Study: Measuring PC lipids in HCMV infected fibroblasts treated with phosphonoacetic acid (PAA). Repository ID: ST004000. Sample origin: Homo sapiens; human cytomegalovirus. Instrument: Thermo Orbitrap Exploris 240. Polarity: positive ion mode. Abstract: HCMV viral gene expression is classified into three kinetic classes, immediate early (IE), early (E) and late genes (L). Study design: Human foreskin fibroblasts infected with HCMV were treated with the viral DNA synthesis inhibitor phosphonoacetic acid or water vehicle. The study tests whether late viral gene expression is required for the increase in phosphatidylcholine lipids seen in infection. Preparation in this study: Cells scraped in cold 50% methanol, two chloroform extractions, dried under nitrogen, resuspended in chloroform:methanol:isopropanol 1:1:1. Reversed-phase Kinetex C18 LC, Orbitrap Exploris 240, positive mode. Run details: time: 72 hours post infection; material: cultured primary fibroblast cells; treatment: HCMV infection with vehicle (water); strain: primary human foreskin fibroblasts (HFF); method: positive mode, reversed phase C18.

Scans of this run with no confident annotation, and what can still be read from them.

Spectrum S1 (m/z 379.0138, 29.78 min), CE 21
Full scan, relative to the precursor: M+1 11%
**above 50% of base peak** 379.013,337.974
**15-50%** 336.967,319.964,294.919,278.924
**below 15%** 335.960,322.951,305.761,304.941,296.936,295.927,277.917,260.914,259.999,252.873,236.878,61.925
Likely inorganic or metal-containing ion. Confidence 0.80.

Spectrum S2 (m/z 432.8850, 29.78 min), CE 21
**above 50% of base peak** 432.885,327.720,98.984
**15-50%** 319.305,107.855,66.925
Likely inorganic or metal-containing ion. Confidence 0.65.

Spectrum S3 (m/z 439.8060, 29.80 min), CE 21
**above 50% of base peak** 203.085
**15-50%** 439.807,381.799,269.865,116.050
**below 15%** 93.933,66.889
Likely inorganic or metal-containing ion. This scan alone may not settle the call. Confidence 0.78.

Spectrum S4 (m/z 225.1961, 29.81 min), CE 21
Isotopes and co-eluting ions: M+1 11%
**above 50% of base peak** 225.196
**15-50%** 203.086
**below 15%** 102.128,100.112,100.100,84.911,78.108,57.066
Best ion formula, uncertain: C13H25N2O+.

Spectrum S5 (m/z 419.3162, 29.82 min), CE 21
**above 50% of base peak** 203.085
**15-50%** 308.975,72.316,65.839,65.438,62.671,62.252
Best ion formula, uncertain: C26H43O4+. This scan alone may not settle the call. Much of the strong signal is not assigned to this ion.

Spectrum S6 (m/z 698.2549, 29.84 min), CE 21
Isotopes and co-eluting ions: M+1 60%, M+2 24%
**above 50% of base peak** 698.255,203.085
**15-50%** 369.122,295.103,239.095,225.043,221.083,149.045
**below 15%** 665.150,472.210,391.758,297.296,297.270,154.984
Likely siloxane background ion. This scan alone may not settle the call. Confidence 0.93.

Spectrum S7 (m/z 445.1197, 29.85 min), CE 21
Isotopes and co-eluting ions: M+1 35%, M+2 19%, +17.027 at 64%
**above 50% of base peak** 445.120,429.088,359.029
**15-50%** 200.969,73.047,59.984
Likely siloxane background ion. This scan alone may not settle the call. Confidence 0.93.

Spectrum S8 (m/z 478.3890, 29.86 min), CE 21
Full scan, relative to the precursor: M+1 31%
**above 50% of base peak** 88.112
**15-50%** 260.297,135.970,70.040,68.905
Best ion formula, uncertain: C29H52NO4+. Class: Steroids and steroid derivatives. Confidence 0.89.
Assigned peaks: 88.112: C5H14N+

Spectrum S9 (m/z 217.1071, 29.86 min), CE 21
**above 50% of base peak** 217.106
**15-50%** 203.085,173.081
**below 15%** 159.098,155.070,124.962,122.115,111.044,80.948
Best ion formula, uncertain: C10H17O5+. This spectrum alone may not be enough to confirm it.

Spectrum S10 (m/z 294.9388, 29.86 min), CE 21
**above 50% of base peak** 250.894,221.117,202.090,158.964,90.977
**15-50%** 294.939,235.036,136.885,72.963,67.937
Likely inorganic or metal-containing ion. Confidence 0.65.

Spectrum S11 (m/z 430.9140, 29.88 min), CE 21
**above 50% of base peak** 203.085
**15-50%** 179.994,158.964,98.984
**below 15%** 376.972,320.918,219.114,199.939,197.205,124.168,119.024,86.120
Likely inorganic or metal-containing ion. Confidence 0.80. The spectrum may be mixed.

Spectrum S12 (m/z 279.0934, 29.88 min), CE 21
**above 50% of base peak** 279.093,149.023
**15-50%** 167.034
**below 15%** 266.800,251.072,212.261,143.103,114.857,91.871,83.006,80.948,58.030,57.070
Best ion formula, uncertain: C18H16OP+. This spectrum alone may not be enough to confirm it. Much of the strong signal is not assigned to this ion. The spectrum may be mixed.

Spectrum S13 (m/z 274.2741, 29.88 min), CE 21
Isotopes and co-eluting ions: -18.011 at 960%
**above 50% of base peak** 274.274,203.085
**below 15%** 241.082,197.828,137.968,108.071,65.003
Best ion formula, uncertain: C16H36NO2+. Much of the strong signal is not assigned to this ion.

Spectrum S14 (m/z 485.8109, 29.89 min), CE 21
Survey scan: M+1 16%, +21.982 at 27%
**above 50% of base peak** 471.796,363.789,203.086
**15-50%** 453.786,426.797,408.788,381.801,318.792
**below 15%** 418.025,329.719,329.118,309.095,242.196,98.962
Likely inorganic or metal-containing ion. Confidence 0.80.

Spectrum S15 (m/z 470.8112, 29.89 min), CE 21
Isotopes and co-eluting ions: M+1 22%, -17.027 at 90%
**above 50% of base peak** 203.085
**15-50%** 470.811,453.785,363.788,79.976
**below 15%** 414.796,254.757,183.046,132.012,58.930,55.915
Likely inorganic or metal-containing ion. Confidence 0.65.

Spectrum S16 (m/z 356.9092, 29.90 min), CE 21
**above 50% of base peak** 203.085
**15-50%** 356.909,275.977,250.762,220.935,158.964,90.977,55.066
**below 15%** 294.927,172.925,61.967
Likely inorganic or metal-containing ion. Confidence 0.80.
